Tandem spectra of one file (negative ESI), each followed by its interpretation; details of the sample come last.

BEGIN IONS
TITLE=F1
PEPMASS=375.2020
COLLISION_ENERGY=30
59.014 89 C2H3O2-
87.009 27 C3H3O3-
246.073 10
279.233 100
END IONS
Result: Tentative composition C18H31O8-. This scan alone may not settle the call. The spectrum may be mixed. RT = 4.3 min

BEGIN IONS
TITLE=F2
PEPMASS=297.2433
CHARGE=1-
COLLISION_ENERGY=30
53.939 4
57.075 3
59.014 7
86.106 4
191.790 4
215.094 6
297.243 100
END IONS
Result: Tentative composition C18H33O3-. RT = 4.2 min

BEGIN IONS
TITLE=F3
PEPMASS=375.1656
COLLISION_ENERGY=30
59.014 100 C2H3O2-
87.009 13 C3H3O3-
97.066 14 C6H9O-
113.061 17 C6H9O2-
279.234 82
291.092 25
359.154 30
END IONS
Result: Tentative composition C17H27O9-. This scan alone may not settle the call. The spectrum may be mixed. RT = 4.2 min

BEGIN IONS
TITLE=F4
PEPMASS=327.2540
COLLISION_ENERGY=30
59.014 59 C2H3O2-
113.060 28 C6H9O2-
139.007 20
139.056 22
141.993 21
327.255 100 precursor
END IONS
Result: Tentative composition C19H35O4-. The spectrum may be mixed. RT = 4.3 min

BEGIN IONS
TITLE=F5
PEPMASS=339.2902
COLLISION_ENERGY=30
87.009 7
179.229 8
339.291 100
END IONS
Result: Tentative composition C21H39O3-. This scan alone may not settle the call. RT = 4.3 min

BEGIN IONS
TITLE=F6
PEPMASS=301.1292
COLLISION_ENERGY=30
59.014 100 C2H3O2-
82.949 18
87.009 33 C3H3O3-
87.045 16 C4H7O2-
87.958 15
97.067 19 C6H9O-
END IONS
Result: Tentative composition C14H21O7-. The spectrum may be mixed. RT = 4.3 min

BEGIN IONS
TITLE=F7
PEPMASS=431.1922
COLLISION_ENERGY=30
57.035 17 C3H5O-
59.014 100 C2H3O2-
60.993 18 CHO3-
87.009 23 C3H3O3-
223.283 17
233.735 16
END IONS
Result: Tentative composition C20H31O10-. The spectrum may be mixed. RT = 4.3 min

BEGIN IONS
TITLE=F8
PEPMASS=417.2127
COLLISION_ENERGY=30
59.014 100 C2H3O2-
63.033 7
85.027 7
87.009 10 C3H3O3-
113.061 6 C6H9O2-
148.926 6
279.234 22
308.701 7
END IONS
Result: Ion formula C20H33O9-; adduct and structure open. This scan alone may not settle the call. The spectrum may be mixed. RT = 4.2 min

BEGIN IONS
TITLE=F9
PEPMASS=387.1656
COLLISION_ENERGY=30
59.014 100 C2H3O2-
87.009 22 C3H3O3-
107.928 20
151.037 21
309.292 19
316.352 18
END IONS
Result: Tentative composition C18H27O9-. The spectrum may be mixed. RT = 4.2 min

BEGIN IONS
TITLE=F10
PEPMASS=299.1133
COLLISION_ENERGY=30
59.014 75 C2H3O2-
87.009 62 C3H3O3-
125.060 29 C7H9O2- loss of C7H10O5
217.004 100
223.781 29
243.242 27
299.115 36 precursor
END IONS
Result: Tentative composition C14H19O7-. This scan alone may not settle the call. The spectrum may be mixed. RT = 4.3 min

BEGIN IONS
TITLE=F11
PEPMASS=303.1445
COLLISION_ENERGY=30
59.014 100 C2H3O2-
68.982 16
80.089 16
87.009 44 C3H3O3-
109.115 20
113.061 25 C6H9O2- loss of C8H14O5
185.082 21 C9H13O4- loss of C5H10O3
END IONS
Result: Tentative composition C14H23O7-. The spectrum may be mixed. RT = 4.3 min

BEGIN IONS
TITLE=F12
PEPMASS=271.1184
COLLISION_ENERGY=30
57.035 19 C3H5O-
87.009 55 C3H3O3- loss of C10H16O3
227.130 29
271.119 100 precursor
END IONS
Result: Tentative composition C13H19O6-. RT = 4.2 min

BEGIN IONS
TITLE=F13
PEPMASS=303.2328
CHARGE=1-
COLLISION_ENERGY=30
57.035 8 C3H5O-
59.014 29 C2H3O2-
87.009 7
87.046 6 C4H7O2-
113.061 7 C6H9O2- loss of C14H22
185.082 5
259.243 7 C19H31- loss of CO2
303.233 100 precursor
END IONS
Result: Tentative composition C20H31O2-. RT = 4.2 min

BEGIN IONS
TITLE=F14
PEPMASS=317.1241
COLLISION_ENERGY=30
57.035 22 C3H5O-
59.014 100 C2H3O2-
62.087 19
87.009 41 C3H3O3-
95.050 22 C6H7O-
99.045 67 C5H7O2-
END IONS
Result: Tentative composition C14H21O8-. The spectrum may be mixed. RT = 4.2 min

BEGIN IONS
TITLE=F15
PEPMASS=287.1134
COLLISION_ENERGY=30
59.014 100 C2H3O2-
87.009 9 C3H3O3-
151.050 6
203.973 10
227.975 12
275.314 7
287.114 18 precursor
END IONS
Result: Tentative composition C13H19O7-. RT = 4.2 min

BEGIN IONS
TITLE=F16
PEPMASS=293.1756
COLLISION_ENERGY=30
86.907 36
193.160 100 C13H21O- loss of C4H4O3
249.188 45
293.177 50 precursor
END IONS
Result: Ion C17H25O4-, likely [M-H]- of C17H26O4; structure open. RT = 4.2 min.
Structure candidates for C17H26O4 [M-H]-, most likely first: CC(C(=O)O)C(=O)OC1(C(C)C)C2CC3CC(C2)CC1C3: 0.09; CC(C(=O)O)C(=O)OC1(C(C)C)CC2CC1C1CCCC21: 0.08; CC(C(=O)O)C(=O)OC(C)(C)C12CC3CC(CC(C3)C1)C2: 0.03; none of these: 0.80

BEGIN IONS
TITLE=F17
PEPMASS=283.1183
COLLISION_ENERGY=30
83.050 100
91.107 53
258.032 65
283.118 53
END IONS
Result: Tentative composition C14H19O6-. The spectrum may be mixed. RT = 4.2 min

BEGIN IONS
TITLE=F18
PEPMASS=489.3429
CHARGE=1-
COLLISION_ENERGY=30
59.014 100 C2H3O2-
87.009 44 C3H3O3-
97.066 34 C6H9O-
110.924 28
END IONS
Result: Tentative composition C26H49O8-. This scan alone may not settle the call. The spectrum may be mixed. RT = 4.2 min

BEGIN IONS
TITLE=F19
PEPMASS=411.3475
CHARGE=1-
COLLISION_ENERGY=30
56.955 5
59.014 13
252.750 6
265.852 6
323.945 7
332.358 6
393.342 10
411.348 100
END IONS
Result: Ion formula C25H47O4-; adduct and structure open. This scan alone may not settle the call. RT = 4.2 min

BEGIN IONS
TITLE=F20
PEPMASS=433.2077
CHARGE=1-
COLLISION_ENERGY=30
59.014 100 C2H3O2-
87.009 29 C3H3O3-
390.933 19
END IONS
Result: Tentative composition C20H33O10-. This scan alone may not settle the call. RT = 4.2 min

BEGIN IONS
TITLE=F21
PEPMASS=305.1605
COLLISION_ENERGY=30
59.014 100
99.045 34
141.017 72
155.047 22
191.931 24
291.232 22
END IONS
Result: Tentative composition C14H25O7-. This scan alone may not settle the call. The spectrum may be mixed. RT = 4.3 min

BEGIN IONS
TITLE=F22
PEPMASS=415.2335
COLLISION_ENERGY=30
59.014 100 C2H3O2-
87.009 1
143.072 1
265.903 1
END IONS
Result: Tentative composition C21H35O8-. The spectrum may be mixed. RT = 4.2 min

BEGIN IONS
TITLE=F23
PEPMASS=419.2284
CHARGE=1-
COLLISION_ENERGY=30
53.918 25
57.035 25 C3H5O-
59.014 100 C2H3O2-
87.009 23 C3H3O3-
97.066 62 C6H9O-
113.061 29 C6H9O2-
219.053 47
END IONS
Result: Ion formula C20H35O9-; adduct and structure open. This scan alone may not settle the call. The spectrum may be mixed. RT = 4.3 min

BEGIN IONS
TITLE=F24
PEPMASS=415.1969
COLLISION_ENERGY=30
59.014 100 C2H3O2-
87.009 2
143.072 1
END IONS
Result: Tentative composition C20H31O9-. The spectrum may be mixed. RT = 4.3 min

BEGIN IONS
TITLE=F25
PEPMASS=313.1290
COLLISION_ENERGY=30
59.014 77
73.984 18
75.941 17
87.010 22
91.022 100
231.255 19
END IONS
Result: Tentative composition C15H21O7-. This scan alone may not settle the call. The spectrum may be mixed. RT = 4.3 min

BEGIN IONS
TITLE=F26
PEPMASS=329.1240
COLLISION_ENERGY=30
59.014 100 C2H3O2-
87.009 37 C3H3O3-
143.072 31 C7H11O3- loss of C8H10O5
214.935 19
285.259 28
END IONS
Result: Tentative composition C15H21O8-. The spectrum may be mixed. RT = 4.2 min

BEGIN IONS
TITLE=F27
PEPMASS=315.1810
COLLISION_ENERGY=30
59.014 100 C2H3O2-
87.009 26 C3H3O3-
255.233 29
315.182 31 precursor
END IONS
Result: Tentative composition C16H27O6-. The spectrum may be mixed. RT = 4.2 min

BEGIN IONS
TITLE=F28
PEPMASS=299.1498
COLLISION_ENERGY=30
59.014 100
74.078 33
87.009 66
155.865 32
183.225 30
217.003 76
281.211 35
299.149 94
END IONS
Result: Tentative composition C15H23O6-. This scan alone may not settle the call. The spectrum may be mixed. RT = 4.2 min

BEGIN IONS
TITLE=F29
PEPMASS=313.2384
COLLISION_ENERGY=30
59.014 87 C2H3O2-
87.009 36 C3H3O3-
91.022 100
313.237 56 precursor
END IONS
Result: Tentative composition C18H33O4-. The spectrum may be mixed. RT = 4.3 min

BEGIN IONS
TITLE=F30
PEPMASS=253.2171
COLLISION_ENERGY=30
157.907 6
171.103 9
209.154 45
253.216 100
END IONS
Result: Ion formula C16H29O2-; adduct and structure open. This scan alone may not settle the call. RT = 4.2 min

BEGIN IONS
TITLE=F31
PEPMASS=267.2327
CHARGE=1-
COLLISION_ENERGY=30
57.034 1 C3H5O-
59.014 1 C2H3O2-
87.009 2
97.066 1 C6H9O- loss of C11H22O
123.081 1 C8H11O- loss of C9H20O
185.082 1
185.119 1
223.134 1
223.170 1 C14H23O2- loss of C3H8
267.233 100 precursor
END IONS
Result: Ion C17H31O2-, likely [M-H]- of C17H32O2; structure open. RT = 4.2 min

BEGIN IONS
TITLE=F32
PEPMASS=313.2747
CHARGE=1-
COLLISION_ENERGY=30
59.014 32 C2H3O2-
87.008 7 C3H3O3-
91.022 25
313.276 100 precursor
END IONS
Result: Tentative composition C19H37O3-. This scan alone may not settle the call. The spectrum may be mixed. RT = 4.2 min

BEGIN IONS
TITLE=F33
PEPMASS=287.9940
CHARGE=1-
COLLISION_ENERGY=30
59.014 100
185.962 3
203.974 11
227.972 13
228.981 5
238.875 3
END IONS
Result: Precursor loses C2H4O2 to 227.972. RT = 4.2 min

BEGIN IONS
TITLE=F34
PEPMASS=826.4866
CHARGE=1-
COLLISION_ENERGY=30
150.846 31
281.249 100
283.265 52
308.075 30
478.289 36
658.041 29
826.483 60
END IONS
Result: Tentatively the lipid PS 35:5 (C41H70NO10P, [M+CH3COO]-). RT = 4.2 min

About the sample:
Sample origin: Caenorhabditis elegans
Instrument: Thermo Orbitrap ID-X Tribrid
Preparation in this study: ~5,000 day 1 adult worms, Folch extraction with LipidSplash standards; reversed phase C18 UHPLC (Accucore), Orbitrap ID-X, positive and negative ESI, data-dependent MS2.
Run details: genotype: wild type; time: day 1 adult; material: whole worms (day 1 adults); medium: NGM plates with OP50, 51 mM NaCl; method: negative mode lipidomics, C18
Title: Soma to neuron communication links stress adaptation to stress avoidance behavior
